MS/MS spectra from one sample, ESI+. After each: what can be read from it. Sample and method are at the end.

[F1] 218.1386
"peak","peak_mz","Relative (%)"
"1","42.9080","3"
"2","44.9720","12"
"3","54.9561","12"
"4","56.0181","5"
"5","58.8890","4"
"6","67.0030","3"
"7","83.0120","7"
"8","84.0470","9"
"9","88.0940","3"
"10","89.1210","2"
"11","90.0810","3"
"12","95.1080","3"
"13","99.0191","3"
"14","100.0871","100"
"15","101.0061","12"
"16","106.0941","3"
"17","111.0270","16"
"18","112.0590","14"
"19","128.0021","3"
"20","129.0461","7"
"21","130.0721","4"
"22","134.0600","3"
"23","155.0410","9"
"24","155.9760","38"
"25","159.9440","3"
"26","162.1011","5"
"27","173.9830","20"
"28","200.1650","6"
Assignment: Best ion formula, uncertain: C10H20NO4+. Retention 12.7 min.

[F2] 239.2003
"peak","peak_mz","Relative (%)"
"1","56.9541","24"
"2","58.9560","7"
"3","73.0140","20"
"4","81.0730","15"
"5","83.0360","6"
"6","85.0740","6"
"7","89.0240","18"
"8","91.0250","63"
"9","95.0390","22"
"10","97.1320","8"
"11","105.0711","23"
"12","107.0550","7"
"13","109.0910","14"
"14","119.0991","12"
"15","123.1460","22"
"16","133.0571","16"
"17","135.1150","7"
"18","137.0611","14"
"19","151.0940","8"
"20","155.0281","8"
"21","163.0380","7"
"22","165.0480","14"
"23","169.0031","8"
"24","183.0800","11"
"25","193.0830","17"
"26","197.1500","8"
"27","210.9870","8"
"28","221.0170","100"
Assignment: Best ion formula, uncertain: C15H27O2+. Another ion of the same compound would help confirm this. Much of the strong signal is not assigned to this ion. Retention 12.7 min.

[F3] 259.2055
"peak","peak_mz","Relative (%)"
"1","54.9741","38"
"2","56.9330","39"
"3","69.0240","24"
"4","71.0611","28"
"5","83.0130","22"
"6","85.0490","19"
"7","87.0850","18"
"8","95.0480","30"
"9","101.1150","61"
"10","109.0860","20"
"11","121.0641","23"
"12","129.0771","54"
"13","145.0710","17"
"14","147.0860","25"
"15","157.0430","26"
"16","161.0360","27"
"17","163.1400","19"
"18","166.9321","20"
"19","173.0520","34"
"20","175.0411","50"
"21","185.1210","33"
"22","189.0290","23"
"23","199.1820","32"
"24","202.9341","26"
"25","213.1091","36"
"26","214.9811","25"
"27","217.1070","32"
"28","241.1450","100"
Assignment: No confident match or formula. Retention 12.7 min.

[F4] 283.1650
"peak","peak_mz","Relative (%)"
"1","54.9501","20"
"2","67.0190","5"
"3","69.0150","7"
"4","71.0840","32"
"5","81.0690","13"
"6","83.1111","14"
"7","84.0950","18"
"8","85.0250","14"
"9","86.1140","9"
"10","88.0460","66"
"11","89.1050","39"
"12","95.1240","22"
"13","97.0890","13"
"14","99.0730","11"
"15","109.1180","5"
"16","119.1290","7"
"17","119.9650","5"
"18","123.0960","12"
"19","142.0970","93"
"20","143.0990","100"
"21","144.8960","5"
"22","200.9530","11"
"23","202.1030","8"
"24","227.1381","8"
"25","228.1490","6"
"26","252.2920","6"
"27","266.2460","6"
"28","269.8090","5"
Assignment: Best ion formula, uncertain: C14H23N2O4+. A better scan would help confirm this. Much of the strong signal is not assigned to this ion. Retention 12.7 min.

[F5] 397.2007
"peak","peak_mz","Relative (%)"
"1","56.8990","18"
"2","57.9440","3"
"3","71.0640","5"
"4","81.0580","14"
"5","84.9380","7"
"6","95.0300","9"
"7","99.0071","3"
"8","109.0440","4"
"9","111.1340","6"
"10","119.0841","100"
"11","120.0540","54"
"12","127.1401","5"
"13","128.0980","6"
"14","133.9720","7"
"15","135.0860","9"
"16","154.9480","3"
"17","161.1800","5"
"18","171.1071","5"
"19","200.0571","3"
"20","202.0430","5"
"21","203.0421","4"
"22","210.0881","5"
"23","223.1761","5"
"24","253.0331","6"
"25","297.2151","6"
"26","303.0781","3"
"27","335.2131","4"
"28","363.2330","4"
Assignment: The ion is C24H29O5+. A better scan would help confirm this. Retention 12.7 min.

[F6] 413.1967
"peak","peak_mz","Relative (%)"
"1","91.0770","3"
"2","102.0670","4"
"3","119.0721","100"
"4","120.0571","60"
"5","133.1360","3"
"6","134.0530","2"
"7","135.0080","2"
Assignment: Ranked ion formulas (unconfirmed): C25H25N4O2+ 0.10. Retention 12.7 min.

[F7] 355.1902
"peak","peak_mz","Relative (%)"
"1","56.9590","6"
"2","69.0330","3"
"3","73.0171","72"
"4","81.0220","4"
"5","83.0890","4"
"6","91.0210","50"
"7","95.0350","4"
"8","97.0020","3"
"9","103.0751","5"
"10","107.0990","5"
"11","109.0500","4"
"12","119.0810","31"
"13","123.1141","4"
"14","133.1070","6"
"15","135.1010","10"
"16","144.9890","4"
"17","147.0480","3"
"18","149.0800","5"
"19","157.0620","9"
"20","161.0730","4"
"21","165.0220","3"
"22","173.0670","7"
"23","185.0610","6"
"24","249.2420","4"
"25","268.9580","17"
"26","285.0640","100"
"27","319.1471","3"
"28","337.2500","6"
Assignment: Likely siloxane background ion. A better scan would help confirm this. (p = 0.93). Retention 12.7 min.

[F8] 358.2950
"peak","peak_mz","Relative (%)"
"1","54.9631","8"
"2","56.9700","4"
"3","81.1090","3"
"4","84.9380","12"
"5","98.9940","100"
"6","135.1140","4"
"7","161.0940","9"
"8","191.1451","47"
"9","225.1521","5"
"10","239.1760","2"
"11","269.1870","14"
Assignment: Best ion formula, uncertain: C20H40NO4+. Retention 12.7 min.

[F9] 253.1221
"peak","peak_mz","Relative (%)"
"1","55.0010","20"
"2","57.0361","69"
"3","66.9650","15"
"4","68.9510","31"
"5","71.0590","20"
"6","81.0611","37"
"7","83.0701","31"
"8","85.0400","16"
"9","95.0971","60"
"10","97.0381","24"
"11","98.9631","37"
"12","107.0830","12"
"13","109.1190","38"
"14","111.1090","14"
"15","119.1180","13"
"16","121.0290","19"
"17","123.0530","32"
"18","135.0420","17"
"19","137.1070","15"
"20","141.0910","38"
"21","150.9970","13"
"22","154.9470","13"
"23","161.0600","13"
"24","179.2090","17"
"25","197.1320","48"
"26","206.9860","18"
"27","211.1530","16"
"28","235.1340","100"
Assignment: No annotation. Retention 12.7 min.

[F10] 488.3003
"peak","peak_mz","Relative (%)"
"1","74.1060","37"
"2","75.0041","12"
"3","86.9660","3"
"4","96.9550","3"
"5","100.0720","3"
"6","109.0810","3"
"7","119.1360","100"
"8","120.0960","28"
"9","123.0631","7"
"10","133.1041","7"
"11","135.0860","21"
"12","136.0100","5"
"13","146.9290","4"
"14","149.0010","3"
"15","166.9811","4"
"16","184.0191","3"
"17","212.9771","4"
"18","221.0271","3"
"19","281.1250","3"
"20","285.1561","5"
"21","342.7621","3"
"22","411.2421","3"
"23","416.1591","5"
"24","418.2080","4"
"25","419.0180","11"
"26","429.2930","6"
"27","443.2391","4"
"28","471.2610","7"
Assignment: Best ion formula, uncertain: C28H42NO6+. A better scan would help confirm this. Much of the strong signal is not assigned to this ion. Retention 12.7 min.

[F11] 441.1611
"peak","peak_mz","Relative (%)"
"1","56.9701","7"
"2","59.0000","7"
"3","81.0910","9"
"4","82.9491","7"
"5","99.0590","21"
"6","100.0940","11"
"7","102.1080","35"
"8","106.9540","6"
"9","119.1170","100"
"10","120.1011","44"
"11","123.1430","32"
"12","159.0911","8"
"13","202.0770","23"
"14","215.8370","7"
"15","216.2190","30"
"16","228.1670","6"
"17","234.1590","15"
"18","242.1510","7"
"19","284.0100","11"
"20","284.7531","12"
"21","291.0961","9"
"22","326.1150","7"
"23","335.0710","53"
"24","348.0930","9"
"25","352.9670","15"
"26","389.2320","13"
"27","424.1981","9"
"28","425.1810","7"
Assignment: Unassigned. Retention 12.7 min.

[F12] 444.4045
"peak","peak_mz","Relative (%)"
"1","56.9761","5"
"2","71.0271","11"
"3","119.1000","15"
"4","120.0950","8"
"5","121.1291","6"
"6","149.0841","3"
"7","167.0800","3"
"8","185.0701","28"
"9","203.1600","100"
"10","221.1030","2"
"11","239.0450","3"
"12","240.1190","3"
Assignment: Best ion formula, uncertain: C26H54NO4+. A better scan would help confirm this. Much of the strong signal is not assigned to this ion. Retention 12.8 min.

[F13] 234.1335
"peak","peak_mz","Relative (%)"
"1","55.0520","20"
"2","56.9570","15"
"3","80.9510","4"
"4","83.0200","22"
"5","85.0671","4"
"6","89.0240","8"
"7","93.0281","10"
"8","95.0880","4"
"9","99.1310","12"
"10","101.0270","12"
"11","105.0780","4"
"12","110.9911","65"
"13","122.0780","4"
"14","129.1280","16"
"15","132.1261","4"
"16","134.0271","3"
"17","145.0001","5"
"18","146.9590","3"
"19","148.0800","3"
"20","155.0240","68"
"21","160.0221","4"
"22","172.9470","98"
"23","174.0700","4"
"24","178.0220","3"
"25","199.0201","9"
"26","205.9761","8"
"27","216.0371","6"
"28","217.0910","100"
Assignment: Best ion formula, uncertain: C10H20NO5+. Much of the strong signal is not assigned to this ion. Retention 12.8 min.

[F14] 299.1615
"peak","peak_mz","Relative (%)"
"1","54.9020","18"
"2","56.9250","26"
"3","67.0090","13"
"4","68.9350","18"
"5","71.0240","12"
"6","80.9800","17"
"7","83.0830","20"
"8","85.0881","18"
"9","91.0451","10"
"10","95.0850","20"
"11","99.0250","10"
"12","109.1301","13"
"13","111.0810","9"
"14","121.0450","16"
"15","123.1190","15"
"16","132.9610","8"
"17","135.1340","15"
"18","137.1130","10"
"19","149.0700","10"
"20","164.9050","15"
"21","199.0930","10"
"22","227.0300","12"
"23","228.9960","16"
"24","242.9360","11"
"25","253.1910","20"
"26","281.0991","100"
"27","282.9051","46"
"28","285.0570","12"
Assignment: Best ion formula, uncertain: C17H24NaO3+. Another ion of the same compound would help confirm this. Retention 12.8 min.

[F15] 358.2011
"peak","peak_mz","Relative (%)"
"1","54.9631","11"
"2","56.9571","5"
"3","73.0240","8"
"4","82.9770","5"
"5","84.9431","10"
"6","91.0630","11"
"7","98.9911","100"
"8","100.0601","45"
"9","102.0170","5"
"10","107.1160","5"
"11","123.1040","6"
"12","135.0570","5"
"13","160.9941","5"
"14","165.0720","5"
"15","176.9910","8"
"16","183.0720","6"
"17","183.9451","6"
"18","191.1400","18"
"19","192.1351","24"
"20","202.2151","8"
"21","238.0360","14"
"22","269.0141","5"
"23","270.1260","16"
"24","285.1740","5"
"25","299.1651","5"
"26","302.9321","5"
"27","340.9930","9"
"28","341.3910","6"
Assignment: Best ion formula, uncertain: C21H28NO4+. Much of the strong signal is not assigned to this ion. Retention 12.8 min.

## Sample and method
Organism or sample type: Homo sapiens
Mass spectrometer: Orbitrap Eclipse
Method: MS/MS in quadrupole linear ion trap
Material: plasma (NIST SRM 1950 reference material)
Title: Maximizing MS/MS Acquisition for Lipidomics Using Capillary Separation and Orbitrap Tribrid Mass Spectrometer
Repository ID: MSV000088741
